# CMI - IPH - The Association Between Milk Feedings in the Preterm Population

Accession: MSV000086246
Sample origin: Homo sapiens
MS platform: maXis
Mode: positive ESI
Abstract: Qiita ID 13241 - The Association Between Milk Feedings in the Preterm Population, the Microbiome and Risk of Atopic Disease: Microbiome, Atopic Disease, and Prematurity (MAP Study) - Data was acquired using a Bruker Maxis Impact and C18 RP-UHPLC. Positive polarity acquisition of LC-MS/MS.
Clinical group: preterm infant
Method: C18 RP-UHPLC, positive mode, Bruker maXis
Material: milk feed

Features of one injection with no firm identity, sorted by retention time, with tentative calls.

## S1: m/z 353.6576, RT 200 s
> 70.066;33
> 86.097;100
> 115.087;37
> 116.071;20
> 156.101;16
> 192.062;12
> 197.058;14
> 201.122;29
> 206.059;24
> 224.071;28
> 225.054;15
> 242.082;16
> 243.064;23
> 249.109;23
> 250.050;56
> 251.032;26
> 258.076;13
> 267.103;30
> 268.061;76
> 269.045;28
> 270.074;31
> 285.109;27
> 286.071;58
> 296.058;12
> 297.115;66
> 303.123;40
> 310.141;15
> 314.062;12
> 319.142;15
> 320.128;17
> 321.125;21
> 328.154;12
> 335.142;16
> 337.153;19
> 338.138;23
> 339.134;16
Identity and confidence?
Low-mass fragments fit 116.071 C5H10NO2+, 115.087 C5H11N2O+, 86.097 C5H12N+.

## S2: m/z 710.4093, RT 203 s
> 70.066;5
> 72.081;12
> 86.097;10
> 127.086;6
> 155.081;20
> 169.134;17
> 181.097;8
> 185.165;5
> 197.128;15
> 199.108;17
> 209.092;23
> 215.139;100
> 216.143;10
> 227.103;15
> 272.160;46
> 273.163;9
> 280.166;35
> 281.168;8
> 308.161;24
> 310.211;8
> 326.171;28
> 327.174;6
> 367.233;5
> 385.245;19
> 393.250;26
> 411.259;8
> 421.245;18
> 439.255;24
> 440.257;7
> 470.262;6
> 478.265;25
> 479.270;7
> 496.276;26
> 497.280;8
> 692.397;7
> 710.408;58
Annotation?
[M+H]+ of C33H55N7O10; a weak lead is CC(C)CC(NC(=O)C(NC(=O)C1CCCN1C(=O)C(N)CCC(=O)O)C(C)C)C(=O)NCC(=O)N1CCCC1C(=O)NC(C(=O)O)C(C)C or something close to it. Estimated probability 0.66.
Structure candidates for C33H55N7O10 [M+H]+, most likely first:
CC(C)CC(NC(=O)C(NC(=O)C1CCCN1C(=O)C(N)CCC(=O)O)C(C)C)C(=O)NCC(=O)N1CCCC1C(=O)NC(C(=O)O)C(C)C: 66%
none of these: 34%
Peaks:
710.408: C33H56N7O10+ (precursor)
692.397: C33H54N7O9+ (H2O lost)
496.276: C23H38N5O7+
421.245: C21H33N4O5+
393.250: C20H33N4O4+
385.245: C18H33N4O5+
326.171: C15H24N3O5+
280.166: C14H22N3O3+
272.160: C12H22N3O4+
227.103: C10H15N2O4+
215.139: C10H19N2O3+
209.092: C10H13N2O3+
199.108: C9H15N2O3+
197.128: C10H17N2O2+
185.165: C10H21N2O+
181.097: C9H13N2O2+
169.134: C9H17N2O+
155.081: C7H11N2O2+
127.086: C6H11N2O+
86.097: C5H12N+
72.081: C4H10N+

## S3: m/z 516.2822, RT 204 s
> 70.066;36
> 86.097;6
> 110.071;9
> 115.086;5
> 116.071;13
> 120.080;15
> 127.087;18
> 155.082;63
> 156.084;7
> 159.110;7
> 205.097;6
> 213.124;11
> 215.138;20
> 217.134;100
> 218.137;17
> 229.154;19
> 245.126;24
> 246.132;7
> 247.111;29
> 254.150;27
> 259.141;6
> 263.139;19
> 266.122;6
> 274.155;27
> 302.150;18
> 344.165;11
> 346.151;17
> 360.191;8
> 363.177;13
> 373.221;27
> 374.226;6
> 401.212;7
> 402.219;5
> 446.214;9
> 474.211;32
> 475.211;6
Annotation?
Low-mass fragments fit 155.082 C7H11N2O2+, 120.080 C8H10N+, 116.071 C5H10NO2+, 115.086 C5H11N2O+, 110.071 C5H8N3+, 86.097 C5H12N+.

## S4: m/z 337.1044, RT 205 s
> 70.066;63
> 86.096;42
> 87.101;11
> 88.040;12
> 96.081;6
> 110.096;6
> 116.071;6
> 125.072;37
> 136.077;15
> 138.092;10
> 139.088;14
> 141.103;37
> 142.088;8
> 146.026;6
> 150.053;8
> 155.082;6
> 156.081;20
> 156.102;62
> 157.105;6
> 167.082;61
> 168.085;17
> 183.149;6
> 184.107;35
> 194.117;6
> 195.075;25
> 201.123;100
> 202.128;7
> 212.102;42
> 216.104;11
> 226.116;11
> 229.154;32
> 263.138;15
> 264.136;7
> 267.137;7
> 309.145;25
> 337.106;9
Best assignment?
Low-mass fragments fit 167.082 C8H11N2O2+, 156.102 C8H14NO2+, 156.081 C11H10N+, 138.092 C8H12NO+, 116.071 C5H10NO2+, 110.096 C7H12N+, 96.081 C6H10N+, 86.096 C5H12N+.

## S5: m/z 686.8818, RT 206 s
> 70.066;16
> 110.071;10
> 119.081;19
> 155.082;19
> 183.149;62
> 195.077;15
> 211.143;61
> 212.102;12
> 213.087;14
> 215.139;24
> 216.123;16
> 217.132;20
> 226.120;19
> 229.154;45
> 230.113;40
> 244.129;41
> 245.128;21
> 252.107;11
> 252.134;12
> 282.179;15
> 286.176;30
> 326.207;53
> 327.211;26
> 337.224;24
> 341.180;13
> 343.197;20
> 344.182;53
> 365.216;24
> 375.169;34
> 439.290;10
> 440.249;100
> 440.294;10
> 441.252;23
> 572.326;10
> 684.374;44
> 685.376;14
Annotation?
Low-mass fragments fit 119.081 C4H11N2O2+, 110.071 C5H8N3+.

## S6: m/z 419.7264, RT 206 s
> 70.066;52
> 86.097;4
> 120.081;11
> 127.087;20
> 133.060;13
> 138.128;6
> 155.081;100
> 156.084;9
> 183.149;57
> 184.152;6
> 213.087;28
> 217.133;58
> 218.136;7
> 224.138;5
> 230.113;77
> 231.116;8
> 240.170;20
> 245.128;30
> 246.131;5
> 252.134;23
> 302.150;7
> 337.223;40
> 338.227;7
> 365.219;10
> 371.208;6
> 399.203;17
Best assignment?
Low-mass fragments fit 155.081 C7H11N2O2+, 138.128 C9H16N+, 127.087 C6H11N2O+, 120.081 C8H10N+.

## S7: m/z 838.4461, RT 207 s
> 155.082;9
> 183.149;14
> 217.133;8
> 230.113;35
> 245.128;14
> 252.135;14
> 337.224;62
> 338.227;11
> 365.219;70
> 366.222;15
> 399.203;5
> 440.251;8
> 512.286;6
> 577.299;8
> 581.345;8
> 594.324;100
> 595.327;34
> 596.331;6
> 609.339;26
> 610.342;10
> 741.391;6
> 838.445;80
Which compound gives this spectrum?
[M+H]+ of C41H59N9O10; a weak lead is CCC(C)C(NC(=O)C1CCCN1C(=O)CNC(=O)C1CCCN1C(=O)C(Cc1ccccc1)NC(=O)C1CCCN1)C(=O)N1CCCC1C(=O)NC(CC(N)=O)C(=O)O or something close to it. Class: Peptidomimetics. Estimated probability 0.52.
Structure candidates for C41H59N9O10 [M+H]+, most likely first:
CCC(C)C(NC(=O)C1CCCN1C(=O)CNC(=O)C1CCCN1C(=O)C(Cc1ccccc1)NC(=O)C1CCCN1)C(=O)N1CCCC1C(=O)NC(CC(N)=O)C(=O)O: 52%
CC(C)CC(NC(=O)C1CCCN1C(=O)CNC(=O)C1CCCN1C(=O)C(Cc1ccccc1)NC(=O)C1CCCN1)C(=O)N1CCCC1C(=O)NC(CC(N)=O)C(=O)O (in silico): 5%
none of these: 43%
Peaks:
838.445: C41H60N9O10+ (precursor)
741.391: C36H53N8O9+ (C5H7NO lost)
594.324: C27H44N7O8+
337.224: C17H29N4O3+
252.135: C12H18N3O3+
245.128: C14H17N2O2+
230.113: C9H16N3O4+
217.133: C13H17N2O+
183.149: C10H19N2O+
155.082: C7H11N2O2+

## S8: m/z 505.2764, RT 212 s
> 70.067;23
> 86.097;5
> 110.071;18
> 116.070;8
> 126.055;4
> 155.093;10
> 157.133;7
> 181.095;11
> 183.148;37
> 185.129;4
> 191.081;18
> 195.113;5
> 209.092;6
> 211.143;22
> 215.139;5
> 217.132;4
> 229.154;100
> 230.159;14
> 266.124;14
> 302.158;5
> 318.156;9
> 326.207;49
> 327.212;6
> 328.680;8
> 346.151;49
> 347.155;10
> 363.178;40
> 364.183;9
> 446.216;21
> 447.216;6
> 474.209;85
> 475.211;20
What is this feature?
Low-mass fragments fit 155.093 C6H11N4O+, 116.070 C5H10NO2+, 110.071 C5H8N3+.
